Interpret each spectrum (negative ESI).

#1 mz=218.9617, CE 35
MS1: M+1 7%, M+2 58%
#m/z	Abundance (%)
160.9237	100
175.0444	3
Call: Tentative composition C8H5Cl2O3-. A better scan would help confirm this. Much of the strong signal is not assigned to this ion. Elutes at 42.9 min.

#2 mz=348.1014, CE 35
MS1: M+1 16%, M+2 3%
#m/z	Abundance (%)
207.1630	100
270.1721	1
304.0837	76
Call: Tentative composition C16H18N3O4S-. A better scan would help confirm this. Much of the strong signal is not assigned to this ion. Elutes at 42.9 min.

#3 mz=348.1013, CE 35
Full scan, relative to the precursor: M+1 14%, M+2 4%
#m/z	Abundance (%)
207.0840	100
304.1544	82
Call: [M-H]- of C16H19N3O4S; a weak lead is Ampicillin, CC1(C)SC2C(NC(=O)C(N)c3ccccc3)C(=O)N2C1C(=O)O or something close to it. A better scan would help confirm this. Elutes at 42.9 min.
Fragment ions: m/z 207.0840 C12H15OS-
Ranked candidates for C16H19N3O4S [M-H]-: Ampicillin, CC1(C)SC2C(NC(=O)C(N)c3ccccc3)C(=O)N2C1C(=O)O 0.56; CC1(C)SC2CN(NC(=O)Cc3ccccc3)C(=O)N2C1C(=O)O 0.06; Penicillin T, CC1(C)SC2C(NC(=O)Cc3ccc(N)cc3)C(=O)N2C1C(=O)O 0.06; cephradine, CC1=C(C(=O)O)N2C(=O)C(NC(=O)C(N)C3=CCC=CC3)C2SC1 0.04; other 0.28

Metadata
Listed for the study as a whole: Jatropha curcas, blank sample
Mass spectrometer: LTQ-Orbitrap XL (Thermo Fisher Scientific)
Sample metadata: isolate: KDRI2022_SE15_JC0003; organism: Jatropha curcas; tissue: fruit
Project: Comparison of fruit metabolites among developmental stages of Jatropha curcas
